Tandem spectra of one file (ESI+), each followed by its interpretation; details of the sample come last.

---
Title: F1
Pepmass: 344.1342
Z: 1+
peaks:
- [309.0962, 8]
- [294.0962, 7]
- [266.1015, 13]
- [248.0933, 9, "C13H14NO4+ (loss of C2H8O4)"]
- [220.0965, 9]
- [205.0876, 8, "C12H13O3+"]
- [189.0901, 8]
- [180.1013, 7]
- [178.0864, 8, "C10H12NO2+"]
- [151.0752, 8, "C9H11O2+"]
- [89.0604, 16, "C4H9O2+"]
- [83.0498, 11, "C5H7O+"]
- [74.0971, 100, "C4H12N+"]
- [57.0708, 10, "C4H9+"]
Result: Best ion formula, uncertain: C15H22NO8+. Retention 2.7 min.

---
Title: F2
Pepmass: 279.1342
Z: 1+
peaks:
- [279.1342, 100, "precursor"]
- [261.1231, 38]
- [247.1414, 18]
- [247.1086, 24, "C13H15N2O3+ (loss of CH4O)"]
- [233.1276, 16]
- [229.0973, 38, "C13H13N2O2+ (loss of CH6O2)"]
- [216.1029, 18, "C13H14NO2+ (loss of CH5NO2)"]
- [188.1082, 24, "C12H14NO+ (loss of C2H5NO3)"]
- [173.0958, 15, "C12H13O+"]
- [163.0751, 14, "C10H11O2+"]
- [159.0809, 17, "C11H11O+"]
- [147.0803, 14, "C10H11O+"]
- [145.1015, 20, "C11H13+"]
- [105.0704, 14, "C8H9+"]
Result: Best ion formula, uncertain: C14H19N2O4+. Retention 2.6 min.

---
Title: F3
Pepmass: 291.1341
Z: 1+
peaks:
- [291.1337, 100, "precursor"]
- [273.1225, 21]
- [246.1130, 12, "C14H16NO3+ (loss of CH3NO)"]
- [245.1243, 16]
- [231.1090, 14]
- [217.0869, 13, "C13H13O3+ (loss of C2H6N2O)"]
- [203.1069, 15, "C13H15O2+ (loss of C2H4N2O2)"]
- [203.0707, 12, "C12H11O3+ (loss of C3H8N2O)"]
- [185.0962, 14, "C13H13O+"]
- [173.0965, 13, "C12H13O+"]
- [159.0804, 12, "C11H11O+"]
- [157.1014, 14, "C12H13+"]
- [143.0857, 12, "C11H11+"]
- [93.0704, 16, "C7H9+"]
Result: Likely formula C15H18N2O4 ([M+H]+, ion C15H19N2O4+). Retention 2.7 min.

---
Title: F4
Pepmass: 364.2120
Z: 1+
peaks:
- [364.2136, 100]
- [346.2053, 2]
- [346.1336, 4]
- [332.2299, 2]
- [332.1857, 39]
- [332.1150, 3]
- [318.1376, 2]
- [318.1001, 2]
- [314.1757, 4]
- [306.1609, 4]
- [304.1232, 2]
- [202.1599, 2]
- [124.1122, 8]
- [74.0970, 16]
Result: Best ion formula, uncertain: C20H30NO5+. Retention 2.6 min.

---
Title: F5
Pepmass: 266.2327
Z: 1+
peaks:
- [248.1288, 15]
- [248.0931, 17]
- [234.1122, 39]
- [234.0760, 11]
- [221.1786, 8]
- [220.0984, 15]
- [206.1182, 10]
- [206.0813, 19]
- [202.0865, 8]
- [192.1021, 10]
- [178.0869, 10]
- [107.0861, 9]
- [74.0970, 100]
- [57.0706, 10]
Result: Best ion formula, uncertain: C13H32NO4+. This spectrum alone may not be enough to confirm it. Retention 2.6 min.

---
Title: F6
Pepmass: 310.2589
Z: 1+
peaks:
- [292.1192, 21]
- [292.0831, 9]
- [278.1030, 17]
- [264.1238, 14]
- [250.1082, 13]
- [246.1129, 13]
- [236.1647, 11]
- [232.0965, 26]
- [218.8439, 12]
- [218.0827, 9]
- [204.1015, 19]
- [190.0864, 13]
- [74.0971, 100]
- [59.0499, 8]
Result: Small ions: 74.0971 C4H12N+. Retention 3.2 min.

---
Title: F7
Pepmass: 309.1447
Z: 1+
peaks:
- [309.1438, 100, "precursor"]
- [292.1169, 15]
- [291.1332, 23]
- [291.0962, 26]
- [277.1183, 16, "C14H17N2O4+ (loss of CH4O)"]
- [264.1217, 17]
- [263.1395, 15, "C14H19N2O3+ (loss of CH2O2)"]
- [221.1300, 26, "C12H17N2O2+ (loss of C3H4O3)"]
- [217.0860, 14, "C13H13O3+ (loss of C2H8N2O2)"]
- [203.0698, 15]
- [189.0914, 13, "C12H13O2+"]
- [175.0745, 17]
- [161.0959, 13, "C11H13O+"]
- [147.0803, 13, "C10H11O+"]
Result: Best ion formula, uncertain: C15H21N2O5+. Retention 2.5 min.

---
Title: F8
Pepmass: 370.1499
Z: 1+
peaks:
- [352.1376, 11]
- [338.1252, 7, "C16H20NO7+ (loss of CH4O)"]
- [320.1145, 7, "C16H18NO6+ (loss of CH6O2)"]
- [292.1189, 10, "C15H18NO5+ (loss of C2H6O3)"]
- [292.0831, 5, "C14H14NO6+ (loss of C3H10O2)"]
- [288.1225, 5]
- [278.1028, 11, "C14H16NO5+ (loss of C3H8O3)"]
- [260.0923, 5, "C14H14NO4+"]
- [246.0770, 6]
- [218.1481, 10]
- [218.0820, 5, "C12H12NO3+"]
- [159.0800, 7, "C11H11O+"]
- [74.0971, 100, "C4H12N+"]
- [57.0706, 9, "C4H9+"]
Result: Best ion formula, uncertain: C17H24NO8+. Retention 3.2 min.

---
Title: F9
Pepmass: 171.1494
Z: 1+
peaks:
- [171.1493, 95, "precursor"]
- [156.0935, 11]
- [148.9769, 15]
- [143.0858, 9]
- [128.0620, 7]
- [126.0911, 4]
- [125.0962, 5, "C8H13O+ (loss of CH6N2)"]
- [125.0599, 4]
- [111.0805, 4]
- [111.0442, 7]
- [89.0715, 100, "C3H9N2O+ (loss of C6H10)"]
- [83.0861, 25, "C6H11+ (loss of C3H8N2O)"]
- [72.0451, 85, "C3H6NO+ (loss of C6H13N)"]
- [55.0549, 9, "C4H7+"]
Result: [M+H]+ of C9H18N2O; best candidate, uncertain: 3-Cyclohexyl-1,1-dimethylurea, CN(C)C(=O)NC1CCCCC1. Retention 2.7 min.
Structure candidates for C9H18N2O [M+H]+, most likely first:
3-Cyclohexyl-1,1-dimethylurea, CN(C)C(=O)NC1CCCCC1: 54%
other: 46%

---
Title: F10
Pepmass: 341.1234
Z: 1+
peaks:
- [324.1085, 15]
- [323.1237, 25]
- [217.0859, 13, "C13H13O3+"]
- [203.0710, 16, "C12H11O3+"]
- [189.0914, 17, "C12H13O2+"]
- [175.0758, 17, "C11H11O2+"]
- [147.0804, 15, "C10H11O+"]
- [139.0395, 14, "C7H7O3+"]
- [133.0861, 25, "C6H13O3+"]
- [109.0649, 13, "C7H9O+"]
- [103.0393, 100, "C4H7O3+"]
- [89.0602, 78, "C4H9O2+"]
- [87.0445, 39, "C4H7O2+"]
- [74.0970, 35]
Result: Likely formula C16H20O8 ([M+H]+, ion C16H21O8+). Retention 2.6 min.

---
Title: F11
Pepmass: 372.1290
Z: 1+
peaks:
- [340.1003, 7]
- [337.0896, 6]
- [322.0925, 6, "C15H16NO7+ (loss of CH6O2)"]
- [309.0961, 5]
- [308.1115, 9]
- [294.0965, 7]
- [290.1032, 6, "C15H16NO5+ (loss of CH6O4)"]
- [276.0880, 6, "C14H14NO5+ (loss of C2H8O4)"]
- [273.1134, 6]
- [262.1115, 7]
- [248.0925, 9, "C13H14NO4+"]
- [189.0901, 6]
- [74.0970, 100, "C4H12N+"]
- [57.0706, 10, "C4H9+"]
Result: Likely formula C16H21NO9 ([M+H]+, ion C16H22NO9+). This scan alone may not settle the call. Retention 2.6 min.

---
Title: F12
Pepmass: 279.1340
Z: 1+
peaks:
- [279.1345, 100, "precursor"]
- [262.1079, 18, "C14H16NO4+ (loss of NH3)"]
- [261.1223, 31]
- [247.1092, 16, "C13H15N2O3+ (loss of CH4O)"]
- [234.1131, 17, "C13H16NO3+ (loss of CH3NO)"]
- [216.1026, 16, "C13H14NO2+ (loss of CH5NO2)"]
- [191.0706, 17, "C11H11O3+ (loss of C3H8N2O)"]
- [173.0955, 28]
- [173.0602, 16, "C11H9O2+"]
- [161.0964, 19, "C11H13O+"]
- [159.0808, 20, "C11H11O+"]
- [147.0808, 19, "C10H11O+"]
- [145.1018, 18, "C11H13+"]
- [131.0864, 17, "C10H11+"]
Result: Likely formula C14H18N2O4 ([M+H]+, ion C14H19N2O4+). This scan alone may not settle the call. Retention 2.8 min.

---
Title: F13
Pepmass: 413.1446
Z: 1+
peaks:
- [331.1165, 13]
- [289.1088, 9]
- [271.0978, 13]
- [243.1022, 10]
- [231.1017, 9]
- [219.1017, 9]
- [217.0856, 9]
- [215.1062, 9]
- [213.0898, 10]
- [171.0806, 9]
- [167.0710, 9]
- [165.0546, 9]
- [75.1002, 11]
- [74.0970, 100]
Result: Best ion formula, uncertain: C19H25O10+. Much of the strong signal is not assigned to this ion. Retention 3.3 min.

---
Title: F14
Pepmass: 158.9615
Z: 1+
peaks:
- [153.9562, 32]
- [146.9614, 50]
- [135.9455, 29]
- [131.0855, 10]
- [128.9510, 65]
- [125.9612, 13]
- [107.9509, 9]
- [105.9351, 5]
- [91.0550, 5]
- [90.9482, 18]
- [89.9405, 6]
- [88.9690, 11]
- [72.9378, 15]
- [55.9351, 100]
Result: Reads as inorganic or metal-containing ion. Retention 2.6 min.

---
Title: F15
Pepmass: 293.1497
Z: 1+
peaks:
- [293.1502, 100, "precursor"]
- [275.1381, 18]
- [275.0995, 10]
- [248.1280, 29, "C14H18NO3+ (loss of CH3NO)"]
- [247.1443, 11, "C14H19N2O2+ (loss of CH2O2)"]
- [247.0994, 10]
- [220.0972, 10, "C12H14NO3+ (loss of C3H7NO)"]
- [201.0904, 11]
- [187.0748, 11]
- [173.0968, 10, "C12H13O+"]
- [161.0961, 10, "C11H13O+"]
- [159.0799, 13]
- [145.1015, 10, "C11H13+"]
- [124.0759, 10, "C7H10NO+"]
Result: Composition C15H21N2O4+; not identified further. This scan alone may not settle the call. Retention 2.9 min.
Structure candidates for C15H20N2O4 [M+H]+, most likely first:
Bripiodionen, CC(C)C1OC(=C2C(=O)C(CC(N)=O)N=C2O)C=CC1C: 15%
Epiderstatin, CC1CC(C)C(O)=NC1=CC(=O)CC1CC(=O)N=C(O)C1: 11%
CC1CC(C)C(O)=C(C(=N)CC2CC(=O)NC(=O)C2)C1=O: 3%
other: 71%

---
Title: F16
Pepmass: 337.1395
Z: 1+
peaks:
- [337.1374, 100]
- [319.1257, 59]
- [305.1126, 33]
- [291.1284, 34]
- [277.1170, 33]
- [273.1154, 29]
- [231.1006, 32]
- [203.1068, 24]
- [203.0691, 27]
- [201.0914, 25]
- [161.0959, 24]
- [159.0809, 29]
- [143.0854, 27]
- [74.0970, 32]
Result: Small ions: 74.0970 C4H12N+. Retention 2.9 min.

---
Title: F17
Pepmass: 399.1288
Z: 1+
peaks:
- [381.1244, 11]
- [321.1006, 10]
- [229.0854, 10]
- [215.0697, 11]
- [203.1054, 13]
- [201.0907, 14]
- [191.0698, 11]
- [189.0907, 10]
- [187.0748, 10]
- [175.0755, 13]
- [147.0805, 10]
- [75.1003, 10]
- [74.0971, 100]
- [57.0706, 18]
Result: Best ion formula, uncertain: C18H23O10+. This scan alone may not settle the call. Much of the strong signal is not assigned to this ion. Retention 3.2 min.

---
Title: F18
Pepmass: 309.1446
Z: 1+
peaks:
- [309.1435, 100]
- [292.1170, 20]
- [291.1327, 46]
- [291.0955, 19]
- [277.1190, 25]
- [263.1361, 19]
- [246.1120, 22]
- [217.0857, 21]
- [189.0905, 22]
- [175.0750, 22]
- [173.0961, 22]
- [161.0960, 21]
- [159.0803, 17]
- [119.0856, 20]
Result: Precursor loses CH4O to 277.1190. Small ions: 119.0856 C9H11+. Retention 2.6 min.

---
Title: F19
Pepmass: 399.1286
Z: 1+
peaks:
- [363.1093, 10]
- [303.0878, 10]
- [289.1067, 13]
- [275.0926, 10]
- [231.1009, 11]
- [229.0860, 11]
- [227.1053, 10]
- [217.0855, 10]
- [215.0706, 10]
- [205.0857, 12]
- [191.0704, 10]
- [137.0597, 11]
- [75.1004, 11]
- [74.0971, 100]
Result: Best ion formula, uncertain: C18H23O10+. Much of the strong signal is not assigned to this ion. Retention 3.0 min.

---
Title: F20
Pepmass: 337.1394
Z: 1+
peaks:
- [337.1388, 100, "precursor"]
- [319.1256, 60]
- [305.1138, 42, "C15H17N2O5+ (loss of CH4O)"]
- [291.1296, 45]
- [277.1147, 37]
- [273.1149, 42]
- [231.1006, 48]
- [203.1055, 35]
- [189.0916, 34, "C12H13O2+"]
- [185.0962, 33, "C13H13O+"]
- [175.0742, 35]
- [173.0966, 34, "C12H13O+"]
- [159.0807, 33, "C11H11O+"]
- [145.1017, 34, "C11H13+"]
Result: Best ion formula, uncertain: C16H21N2O6+. This spectrum alone may not be enough to confirm it. Retention 3.1 min.

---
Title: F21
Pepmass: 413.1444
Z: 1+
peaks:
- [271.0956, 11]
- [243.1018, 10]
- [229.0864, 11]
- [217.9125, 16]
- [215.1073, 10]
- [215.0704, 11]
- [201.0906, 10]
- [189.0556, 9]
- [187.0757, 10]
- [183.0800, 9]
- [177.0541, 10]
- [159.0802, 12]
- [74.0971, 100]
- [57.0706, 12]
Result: Best ion formula, uncertain: C19H25O10+. Much of the strong signal is not assigned to this ion. Retention 3.2 min.

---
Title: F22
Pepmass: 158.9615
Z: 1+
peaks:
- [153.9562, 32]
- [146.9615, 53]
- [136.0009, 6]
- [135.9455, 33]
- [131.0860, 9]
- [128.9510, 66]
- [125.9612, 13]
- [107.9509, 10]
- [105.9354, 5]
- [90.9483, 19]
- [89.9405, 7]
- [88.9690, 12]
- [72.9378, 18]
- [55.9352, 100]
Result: Reads as inorganic or metal-containing ion. Retention 2.5 min.

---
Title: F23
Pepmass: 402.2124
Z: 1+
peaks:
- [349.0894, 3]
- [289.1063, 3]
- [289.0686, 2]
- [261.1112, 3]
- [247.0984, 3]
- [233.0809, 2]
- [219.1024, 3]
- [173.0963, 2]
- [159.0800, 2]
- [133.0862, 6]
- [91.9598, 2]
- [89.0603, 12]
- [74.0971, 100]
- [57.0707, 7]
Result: Candidate ion formulas, none certain: C19H32NO8+ (score 0.51, explains 47%). Assuming C19H32NO8+: peaks explained: 133.0862 C6H13O3+, 89.0603 C4H9O2+, 57.0707 C4H9+. Retention 3.2 min.

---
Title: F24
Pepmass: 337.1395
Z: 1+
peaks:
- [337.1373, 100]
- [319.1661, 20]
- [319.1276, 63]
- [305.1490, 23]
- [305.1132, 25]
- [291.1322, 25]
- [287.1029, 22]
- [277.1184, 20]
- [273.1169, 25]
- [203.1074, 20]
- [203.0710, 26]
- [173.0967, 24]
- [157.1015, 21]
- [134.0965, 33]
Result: Precursor loses CH4O to 305.1132, C2H4O2 to 277.1184. Small ions: 157.1015 C12H13+, 134.0965 C9H12N+. Retention 2.5 min.

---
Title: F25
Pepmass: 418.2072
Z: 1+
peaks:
- [319.9525, 4]
- [303.3253, 5]
- [218.8778, 9]
- [185.0605, 3]
- [183.8298, 4]
- [171.0821, 4]
- [74.0971, 100, "C4H12N+"]
- [60.9762, 4]
- [57.0706, 7, "C4H9+"]
- [57.0625, 3]
Result: Best ion formula, uncertain: C19H32NO9+. This ion alone may not settle the call. Retention 2.7 min.

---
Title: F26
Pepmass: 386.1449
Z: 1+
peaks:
- [368.2236, 4]
- [368.1305, 3]
- [333.0957, 4]
- [322.0927, 4]
- [305.1007, 4]
- [287.1287, 4]
- [287.0951, 4]
- [262.1091, 3]
- [241.1192, 3]
- [241.0873, 4]
- [217.0860, 4]
- [201.0910, 5, "C13H13O2+"]
- [74.0971, 100]
- [57.0705, 8, "C4H9+"]
Result: Best ion formula, uncertain: C17H24NO9+. This ion alone may not settle the call. Retention 2.9 min.

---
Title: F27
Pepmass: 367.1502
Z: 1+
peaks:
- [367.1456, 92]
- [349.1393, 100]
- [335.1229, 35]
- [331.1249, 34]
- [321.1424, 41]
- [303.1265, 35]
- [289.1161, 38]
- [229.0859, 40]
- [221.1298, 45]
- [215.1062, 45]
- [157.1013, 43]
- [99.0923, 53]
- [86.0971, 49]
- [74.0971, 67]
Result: Small ions: 157.1013 C12H13+, 99.0923 C5H11N2+, 86.0971 C5H12N+, 74.0971 C4H12N+. Commonly read as 86.0971 (leucine or isoleucine immonium), though other structures fit. Retention 2.7 min.

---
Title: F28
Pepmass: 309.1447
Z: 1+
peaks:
- [309.1438, 87, "precursor"]
- [291.1322, 54]
- [277.1181, 25]
- [264.1229, 100]
- [263.1381, 21]
- [263.0969, 17]
- [236.1284, 30, "C13H18NO3+ (loss of C2H3NO2)"]
- [217.0843, 22]
- [203.0700, 17, "C12H11O3+"]
- [192.1385, 27, "C12H18NO+"]
- [189.0908, 17, "C12H13O2+"]
- [175.0752, 21, "C11H11O2+"]
- [164.0714, 17, "C9H10NO2+"]
- [147.0803, 19, "C10H11O+"]
Result: Composition C15H21N2O5+; not identified further. This scan alone may not settle the call. Retention 2.8 min.

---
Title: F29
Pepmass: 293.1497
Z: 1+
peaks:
- [293.1504, 100, "precursor"]
- [275.1388, 22]
- [275.1009, 14]
- [261.1245, 11, "C14H17N2O3+ (loss of CH4O)"]
- [248.1283, 12, "C14H18NO3+ (loss of CH3NO)"]
- [247.0999, 13]
- [219.0635, 19]
- [205.0863, 11, "C12H13O3+ (loss of C3H8N2O)"]
- [201.0909, 12, "C13H13O2+ (loss of C2H8N2O2)"]
- [187.0753, 12, "C12H11O2+"]
- [163.0871, 11, "C9H11N2O+"]
- [159.0801, 14, "C11H11O+"]
- [147.0804, 11, "C10H11O+"]
- [136.0757, 14, "C8H10NO+"]
Result: Composition C15H21N2O4+; not identified further. This scan alone may not settle the call. Retention 2.6 min.

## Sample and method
Source given for the study: environmental samples
Acquired on: Q Exactive HF
Preparation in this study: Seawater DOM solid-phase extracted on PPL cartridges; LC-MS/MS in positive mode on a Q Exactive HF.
Extract: PPL solid-phase extraction
Material: seawater dissolved organic matter
Method: LC-MS/MS positive mode, Q Exactive HF
Setting: ocean cast 43
Dataset: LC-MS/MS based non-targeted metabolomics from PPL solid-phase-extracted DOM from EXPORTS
